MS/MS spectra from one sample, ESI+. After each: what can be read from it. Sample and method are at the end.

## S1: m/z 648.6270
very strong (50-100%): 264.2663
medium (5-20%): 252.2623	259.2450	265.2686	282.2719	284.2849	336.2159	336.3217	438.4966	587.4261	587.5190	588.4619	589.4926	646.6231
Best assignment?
Ion C42H82NO3+, likely [M+H]+ of C42H81NO3; structure open. Likely class: Sphingolipids. tR 9.9 min.
Peak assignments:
  264.2663 = C18H34N+

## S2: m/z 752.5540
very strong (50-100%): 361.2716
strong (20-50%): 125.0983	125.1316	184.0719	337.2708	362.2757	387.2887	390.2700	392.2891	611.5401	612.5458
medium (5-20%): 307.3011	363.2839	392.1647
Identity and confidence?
Tentative composition C43H79NO7P+. Likely class: Glycerophospholipids. tR 10.9 min.
Peak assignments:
  125.1316 = C9H17+
  337.2708 = C21H37O3+
  361.2716 = C23H37O3+
  387.2887 = C25H39O3+
  392.2891 = C20H43NO4P+
  611.5401 = C41H71O3+
  612.5458 = C37H75NO3P+

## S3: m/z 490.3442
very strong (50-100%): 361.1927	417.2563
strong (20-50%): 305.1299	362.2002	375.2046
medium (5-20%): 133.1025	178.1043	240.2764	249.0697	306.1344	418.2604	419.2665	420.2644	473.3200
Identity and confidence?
Mass differences fit NH3 to 473.3200. No formula scored well. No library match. tR 9.3 min.

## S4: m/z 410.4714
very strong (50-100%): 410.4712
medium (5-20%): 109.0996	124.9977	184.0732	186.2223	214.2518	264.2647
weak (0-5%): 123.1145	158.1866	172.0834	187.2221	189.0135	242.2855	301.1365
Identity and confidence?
No formula scored well. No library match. tR 9.3 min.

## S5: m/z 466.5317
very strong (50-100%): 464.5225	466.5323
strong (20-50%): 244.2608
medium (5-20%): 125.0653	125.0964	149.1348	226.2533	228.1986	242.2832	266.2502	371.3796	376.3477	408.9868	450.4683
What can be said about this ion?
Tentative composition C32H68N+. tR 10.4 min.

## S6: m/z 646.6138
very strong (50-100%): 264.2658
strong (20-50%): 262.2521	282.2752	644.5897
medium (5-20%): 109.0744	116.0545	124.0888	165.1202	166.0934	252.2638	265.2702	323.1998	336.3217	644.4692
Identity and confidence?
Composition C42H80NO3+; not identified further. This scan alone may not settle the call. tR 10.6 min.

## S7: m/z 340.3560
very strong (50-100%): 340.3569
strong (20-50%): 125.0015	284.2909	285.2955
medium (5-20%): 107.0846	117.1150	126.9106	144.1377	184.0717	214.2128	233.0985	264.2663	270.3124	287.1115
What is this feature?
Fragments with one fitting formula: 107.0846 C8H11+. No formula scored well. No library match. tR 9.5 min.

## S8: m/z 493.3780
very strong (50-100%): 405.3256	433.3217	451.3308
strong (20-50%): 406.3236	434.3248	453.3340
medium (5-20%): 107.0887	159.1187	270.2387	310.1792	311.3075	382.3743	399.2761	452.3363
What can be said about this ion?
Mass differences fit C3H6 to 451.3308. No formula scored well. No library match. tR 9.6 min.

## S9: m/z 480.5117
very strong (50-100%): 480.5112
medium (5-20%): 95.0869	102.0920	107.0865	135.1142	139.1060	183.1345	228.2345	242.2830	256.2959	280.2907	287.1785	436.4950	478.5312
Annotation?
Tentative composition C32H66NO+. tR 10.9 min.

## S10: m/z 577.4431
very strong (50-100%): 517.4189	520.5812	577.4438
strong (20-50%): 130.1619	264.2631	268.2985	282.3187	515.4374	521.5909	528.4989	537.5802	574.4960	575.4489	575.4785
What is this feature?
Tentative composition C35H61O6+. Much of the strong signal is not assigned to this ion. tR 10.7 min.

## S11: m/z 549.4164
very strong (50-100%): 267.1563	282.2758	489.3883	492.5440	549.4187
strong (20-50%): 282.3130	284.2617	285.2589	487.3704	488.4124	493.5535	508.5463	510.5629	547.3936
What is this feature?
No formula scored well. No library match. tR 10.0 min.

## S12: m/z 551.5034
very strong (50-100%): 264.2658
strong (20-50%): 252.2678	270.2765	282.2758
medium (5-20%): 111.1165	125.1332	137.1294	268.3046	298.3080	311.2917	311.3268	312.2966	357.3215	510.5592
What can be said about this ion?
Fragments with one fitting formula: 111.1165 C8H15+. No formula scored well. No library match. tR 10.8 min.

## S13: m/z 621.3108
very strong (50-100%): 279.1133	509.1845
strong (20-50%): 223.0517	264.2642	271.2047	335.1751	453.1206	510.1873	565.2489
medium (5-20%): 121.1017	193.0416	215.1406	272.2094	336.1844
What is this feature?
Tentative composition C33H51O7P2+. This scan alone may not settle the call. tR 9.3 min.
Peak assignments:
  121.1017 = C9H13+
  223.0517 = C11H12O3P+
  271.2047 = C19H27O+
  279.1133 = C15H20O3P+
  453.1206 = C21H27O7P2+
  509.1845 = C25H35O7P2+
  565.2489 = C29H43O7P2+ (C4H8 lost)
Structure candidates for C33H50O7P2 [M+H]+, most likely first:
  CC(C)(C)c1ccc(OP2OCC3(CO2)COP(=O)(Oc2ccc(C(C)(C)C)cc2C(C)(C)C)OC3)c(C(C)(C)C)c1 0.20
  other 0.80

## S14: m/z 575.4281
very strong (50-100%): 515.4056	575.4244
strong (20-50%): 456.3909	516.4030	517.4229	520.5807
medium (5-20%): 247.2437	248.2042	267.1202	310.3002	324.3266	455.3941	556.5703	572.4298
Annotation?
Mass differences fit C2H4O2 to 515.4056. No formula scored well. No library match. tR 10.1 min.

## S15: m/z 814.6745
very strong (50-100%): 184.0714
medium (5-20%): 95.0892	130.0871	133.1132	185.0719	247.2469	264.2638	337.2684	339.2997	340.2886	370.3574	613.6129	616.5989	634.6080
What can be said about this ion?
A weak lead: SM 41:3;O2, C46H89N2O6P, [M+NH4]+. tR 10.9 min.
Peak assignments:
  339.2997 = C20H39N2O2+
  634.6080 = C41H80NO3+

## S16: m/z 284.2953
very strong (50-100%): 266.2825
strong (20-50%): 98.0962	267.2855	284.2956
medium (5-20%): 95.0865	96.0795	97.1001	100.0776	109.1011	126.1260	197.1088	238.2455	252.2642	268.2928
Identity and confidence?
Ion C18H38NO+, likely [M+H]+ of C18H37NO; structure open. This scan alone may not settle the call. tR 9.5 min.
Peak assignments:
  96.0795 = C6H10N+
  97.1001 = C7H13+
  98.0962 = C6H12N+
  109.1011 = C8H13+
  266.2825 = C18H36N+ (H2O lost)
  284.2956 = C18H38NO+ (precursor)

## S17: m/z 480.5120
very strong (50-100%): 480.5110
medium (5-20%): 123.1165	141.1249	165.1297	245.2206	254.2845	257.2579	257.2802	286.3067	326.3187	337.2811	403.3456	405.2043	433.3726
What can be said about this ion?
Tentative composition C32H66NO+. This scan alone may not settle the call. tR 10.0 min.

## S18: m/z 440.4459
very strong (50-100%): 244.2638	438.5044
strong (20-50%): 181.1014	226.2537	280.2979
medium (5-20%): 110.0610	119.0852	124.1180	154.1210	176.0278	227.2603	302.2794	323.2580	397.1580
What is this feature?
Tentative composition C28H58NO2+. This scan alone may not settle the call. Much of the strong signal is not assigned to this ion. tR 10.5 min.

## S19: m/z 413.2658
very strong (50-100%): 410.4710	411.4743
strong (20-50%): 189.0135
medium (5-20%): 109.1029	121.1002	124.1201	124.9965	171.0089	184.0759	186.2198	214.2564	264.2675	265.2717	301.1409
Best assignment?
Tentative composition C24H38NaO4+. This scan alone may not settle the call. Much of the strong signal is not assigned to this ion. tR 9.3 min.

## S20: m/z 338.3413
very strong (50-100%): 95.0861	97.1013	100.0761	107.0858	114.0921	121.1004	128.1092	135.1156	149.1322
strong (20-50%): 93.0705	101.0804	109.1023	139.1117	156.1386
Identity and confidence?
Probably FA 22:1 amide, C22H43NO, as [M+H]+. tR 9.5 min.
Peak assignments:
  93.0705 = C7H9+
  95.0861 = C7H11+
  97.1013 = C7H13+
  100.0761 = C5H10NO+
  107.0858 = C8H11+
  121.1004 = C9H13+
  135.1156 = C10H15+
  139.1117 = C9H15O+
  149.1322 = C11H17+
  156.1386 = C9H18NO+

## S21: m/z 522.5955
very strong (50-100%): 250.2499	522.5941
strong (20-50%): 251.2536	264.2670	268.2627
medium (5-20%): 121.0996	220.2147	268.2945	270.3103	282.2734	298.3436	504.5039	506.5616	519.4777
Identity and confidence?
Tentative composition C36H76N+. Much of the strong signal is not assigned to this ion. tR 10.9 min.

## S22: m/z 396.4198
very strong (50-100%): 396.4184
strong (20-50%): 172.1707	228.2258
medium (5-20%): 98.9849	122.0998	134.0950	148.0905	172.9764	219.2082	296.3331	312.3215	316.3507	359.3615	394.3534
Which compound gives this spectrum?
Tentative composition C26H54NO+. This scan alone may not settle the call. Much of the strong signal is not assigned to this ion. tR 10.5 min.

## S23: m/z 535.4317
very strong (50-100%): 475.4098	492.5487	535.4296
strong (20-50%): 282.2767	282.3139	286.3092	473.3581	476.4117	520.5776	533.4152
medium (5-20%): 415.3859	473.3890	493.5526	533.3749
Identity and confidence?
Mass differences fit C2H4O2 to 475.4098. No formula scored well. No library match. tR 9.8 min.

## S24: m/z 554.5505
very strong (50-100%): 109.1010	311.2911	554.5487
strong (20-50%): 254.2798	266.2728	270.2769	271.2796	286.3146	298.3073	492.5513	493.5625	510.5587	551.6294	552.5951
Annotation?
Fragments with one fitting formula: 109.1010 C8H13+. Tentative formulas, best first: C35H72NO3+ 0.29. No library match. tR 10.1 min.

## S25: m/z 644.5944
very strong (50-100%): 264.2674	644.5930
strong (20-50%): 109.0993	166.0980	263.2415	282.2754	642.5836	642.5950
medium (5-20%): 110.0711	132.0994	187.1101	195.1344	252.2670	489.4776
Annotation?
Tentative composition C40H79NNaO3+. Another ion of the same compound would help confirm this. tR 10.6 min.

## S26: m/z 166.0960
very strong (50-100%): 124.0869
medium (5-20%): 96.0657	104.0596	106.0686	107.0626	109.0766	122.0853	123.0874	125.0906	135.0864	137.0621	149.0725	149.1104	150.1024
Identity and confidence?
Tentative composition C8H12N3O+. tR 9.7 min.
Peak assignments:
  109.0766 = C6H9N2+ (C2H3NO lost)
  124.0869 = C6H10N3+ (C2H2O lost)
Structure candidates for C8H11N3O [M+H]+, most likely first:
  CC(=O)Nc1nc(N)ccc1C (in silico) 0.07
  CC(=O)Nc1ccc(C)c(N)n1 (in silico) 0.03
  CC(=O)Nc1cc(C)cc(N)n1 (in silico) 0.03
  other 0.87

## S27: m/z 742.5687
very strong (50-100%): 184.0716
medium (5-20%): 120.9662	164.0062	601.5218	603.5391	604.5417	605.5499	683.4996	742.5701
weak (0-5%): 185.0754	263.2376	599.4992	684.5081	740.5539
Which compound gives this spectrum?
Ion C42H81NO7P+, likely [M+H]+ of C42H80NO7P; structure open. Likely class: Glycerophospholipids. tR 9.9 min.
Peak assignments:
  263.2376 = C18H31O+
  599.4992 = C39H67O4+
  604.5417 = C35H75NO4P+
  605.5499 = C39H73O4+
  683.4996 = C39H72O7P+ (C3H9N lost)
  742.5701 = C42H81NO7P+ (precursor)

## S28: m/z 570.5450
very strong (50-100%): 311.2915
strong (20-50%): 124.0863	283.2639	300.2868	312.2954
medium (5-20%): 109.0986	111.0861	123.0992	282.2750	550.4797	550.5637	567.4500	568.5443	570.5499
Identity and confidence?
No formula scored well. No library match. tR 10.6 min.

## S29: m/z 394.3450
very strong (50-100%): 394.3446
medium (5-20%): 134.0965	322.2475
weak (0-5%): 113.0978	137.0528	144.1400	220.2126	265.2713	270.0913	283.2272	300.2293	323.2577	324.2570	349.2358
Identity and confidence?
Tentatively DODPA, CC(C)(C)CC(C)(C)c1ccc(Nc2ccc(C(C)(C)CC(C)(C)C)cc2)cc1 or a related isomer (C28H43N, [M+H]+). tR 10.0 min.

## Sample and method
Species: Homo sapiens
Acquired on: maXis
Material: cystic fibrosis sputum
Treatment: culture in medium at set pH
Dose: pH 8
Clinical group: cystic fibrosis
Project: WinCF pH Experiment Dec 2015
MassIVE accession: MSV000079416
